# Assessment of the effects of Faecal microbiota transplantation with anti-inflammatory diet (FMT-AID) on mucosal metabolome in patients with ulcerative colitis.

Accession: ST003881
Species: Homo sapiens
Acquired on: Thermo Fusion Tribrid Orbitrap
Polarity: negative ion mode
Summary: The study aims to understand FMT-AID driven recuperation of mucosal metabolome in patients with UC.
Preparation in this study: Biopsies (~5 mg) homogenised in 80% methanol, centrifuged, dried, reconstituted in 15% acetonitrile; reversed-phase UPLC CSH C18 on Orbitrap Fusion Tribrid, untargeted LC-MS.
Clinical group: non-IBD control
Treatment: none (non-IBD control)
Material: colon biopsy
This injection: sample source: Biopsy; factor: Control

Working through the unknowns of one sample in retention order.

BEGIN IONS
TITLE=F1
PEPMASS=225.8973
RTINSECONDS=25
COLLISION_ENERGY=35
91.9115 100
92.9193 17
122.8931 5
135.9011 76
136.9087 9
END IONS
Reads as inorganic or metal-containing ion.

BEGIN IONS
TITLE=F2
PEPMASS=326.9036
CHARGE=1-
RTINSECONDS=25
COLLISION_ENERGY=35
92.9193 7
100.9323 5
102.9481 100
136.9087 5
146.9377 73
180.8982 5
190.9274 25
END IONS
Reads as inorganic or metal-containing ion.

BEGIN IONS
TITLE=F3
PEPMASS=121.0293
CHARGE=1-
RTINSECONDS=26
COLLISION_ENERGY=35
75.0081 3
92.0261 23 C6H4O-•
93.0339 4 C6H5O- (loss of CO)
121.0287 100 precursor
END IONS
[M-H]- of C7H6O2; a weak lead is 4-hydroxybenzaldehyde, O=Cc1ccc(O)cc1 or something close to it. Class: Organooxygen compounds.
Candidates for C7H6O2 [M-H]-, with the chance of each: 32% 4-hydroxybenzaldehyde, O=Cc1ccc(O)cc1; 18% 3-Hydroxybenzaldehyde, O=Cc1cccc(O)c1; 4% 3-(hydroxymethylidene)cyclopenta-1,4-diene-1-carbaldehyde, O=CC1=CC(=CO)C=C1; 46% something else

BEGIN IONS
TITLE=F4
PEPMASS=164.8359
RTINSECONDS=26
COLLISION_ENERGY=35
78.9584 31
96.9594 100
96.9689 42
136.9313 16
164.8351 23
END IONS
Reads as inorganic or metal-containing ion. The spectrum may be mixed.

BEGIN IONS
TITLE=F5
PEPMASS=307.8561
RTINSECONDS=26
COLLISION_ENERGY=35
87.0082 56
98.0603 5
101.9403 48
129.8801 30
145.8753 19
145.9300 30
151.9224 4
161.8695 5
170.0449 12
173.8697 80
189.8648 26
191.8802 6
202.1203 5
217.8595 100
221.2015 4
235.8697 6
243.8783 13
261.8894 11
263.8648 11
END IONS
Reads as inorganic or metal-containing ion.

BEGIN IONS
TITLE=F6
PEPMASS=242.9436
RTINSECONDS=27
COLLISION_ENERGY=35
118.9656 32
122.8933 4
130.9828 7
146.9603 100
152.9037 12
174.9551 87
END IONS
Reads as inorganic or metal-containing ion. This scan alone may not settle the call.

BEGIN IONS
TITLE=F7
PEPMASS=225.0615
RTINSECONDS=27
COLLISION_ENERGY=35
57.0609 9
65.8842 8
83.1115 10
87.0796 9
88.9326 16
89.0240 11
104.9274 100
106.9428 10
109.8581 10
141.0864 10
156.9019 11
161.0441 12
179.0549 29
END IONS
Ion formula C7H13O8-; adduct and structure open. Some main peaks are unassigned, so the spectrum may be mixed.

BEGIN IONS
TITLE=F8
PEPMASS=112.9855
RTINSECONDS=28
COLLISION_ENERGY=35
68.9952 100 CF3- (loss of CO2)
84.9900 38 CF3O- (loss of CO)
105.9635 18
112.9848 26 precursor
END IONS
C2F3O2-; most likely C2HF3O2 as [M-H]-. No structure assigned.
Candidates for C2HF3O2 [M-H]-, with the chance of each: 41% Trifluoroacetic acid, O=C(O)C(F)(F)F; 17% 2,2-difluoro-2-hydroxyacetyl fluoride, O=C(F)C(O)(F)F; 42% something else

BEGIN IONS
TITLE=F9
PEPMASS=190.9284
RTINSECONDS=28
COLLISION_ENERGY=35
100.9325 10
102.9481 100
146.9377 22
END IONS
Reads as inorganic or metal-containing ion.

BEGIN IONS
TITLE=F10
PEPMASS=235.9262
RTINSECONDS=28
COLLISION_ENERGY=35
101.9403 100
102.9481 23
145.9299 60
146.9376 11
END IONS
Reads as inorganic or metal-containing ion.

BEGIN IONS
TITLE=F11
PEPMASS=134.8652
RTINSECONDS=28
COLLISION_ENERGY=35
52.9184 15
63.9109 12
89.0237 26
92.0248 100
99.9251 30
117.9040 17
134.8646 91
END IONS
No annotation. The spectrum may be mixed.

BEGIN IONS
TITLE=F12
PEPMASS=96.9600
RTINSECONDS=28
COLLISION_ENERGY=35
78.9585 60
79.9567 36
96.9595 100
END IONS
Reads as inorganic or metal-containing ion.

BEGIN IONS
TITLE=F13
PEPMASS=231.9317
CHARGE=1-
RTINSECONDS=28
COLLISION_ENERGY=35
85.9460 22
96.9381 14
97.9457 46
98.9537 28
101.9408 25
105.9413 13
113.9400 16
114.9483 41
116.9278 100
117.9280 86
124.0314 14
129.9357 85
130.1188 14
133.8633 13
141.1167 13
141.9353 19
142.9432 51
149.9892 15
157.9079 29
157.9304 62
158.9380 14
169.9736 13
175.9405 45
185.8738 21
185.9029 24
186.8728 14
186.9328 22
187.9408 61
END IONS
Reads as inorganic or metal-containing ion.

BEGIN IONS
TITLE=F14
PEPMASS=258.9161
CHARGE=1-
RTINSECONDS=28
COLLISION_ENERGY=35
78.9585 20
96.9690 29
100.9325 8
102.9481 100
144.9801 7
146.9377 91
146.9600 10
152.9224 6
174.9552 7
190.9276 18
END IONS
Reads as inorganic or metal-containing ion.

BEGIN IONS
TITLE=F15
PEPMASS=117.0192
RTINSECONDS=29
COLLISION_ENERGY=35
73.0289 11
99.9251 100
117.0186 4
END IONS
C4H5O4-; most likely C4H6O4 as [M-H]-. No structure assigned. The spectrum may be mixed.

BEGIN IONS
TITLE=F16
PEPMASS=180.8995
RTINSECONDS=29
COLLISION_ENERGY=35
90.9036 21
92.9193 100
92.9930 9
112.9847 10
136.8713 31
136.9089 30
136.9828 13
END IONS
Reads as inorganic or metal-containing ion.

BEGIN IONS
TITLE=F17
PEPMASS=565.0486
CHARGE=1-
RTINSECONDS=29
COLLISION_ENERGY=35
78.9584 47 O3P-
96.9690 28 H2O4P-
111.0193 6 C4H3N2O2-
146.9603 7 C2N2O4P-
158.9243 9
158.9774 8 CH3O9-
174.9551 18 CH5O6P2-
211.0004 8 C5H8O7P-
241.0111 17 C6H10O8P-
272.9559 13
280.0214 4 C8H11NO8P-
304.9126 10
320.9767 4 C6H11O11P2-
323.0269 100 C9H12N2O9P-
384.9825 9 C9H11N2O11P2- (loss of C6H12O6)
565.0450 64 precursor
END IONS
C15H23N2O17P2-; most likely C15H24N2O17P2 as [M-H]-. No structure assigned.
Candidates for C15H24N2O17P2 [M-H]-, with the chance of each: 30% Uridine diphosphate glucose, O=c1nc(O)ccn1C1OC(COP(=O)(O)OP(=O)(O)OC2OC(CO)C(O)C(O)C2O)C(O)C1O; 70% something else

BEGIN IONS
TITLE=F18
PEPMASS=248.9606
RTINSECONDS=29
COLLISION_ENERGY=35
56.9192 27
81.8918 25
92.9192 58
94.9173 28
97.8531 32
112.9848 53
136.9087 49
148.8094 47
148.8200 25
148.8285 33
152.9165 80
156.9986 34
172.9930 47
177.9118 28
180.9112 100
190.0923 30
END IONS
Reads as inorganic or metal-containing ion. The spectrum may be mixed.

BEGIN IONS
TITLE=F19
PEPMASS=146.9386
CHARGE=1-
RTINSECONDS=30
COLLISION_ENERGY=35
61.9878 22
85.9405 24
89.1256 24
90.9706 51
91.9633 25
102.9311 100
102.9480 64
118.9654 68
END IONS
Reads as inorganic or metal-containing ion.
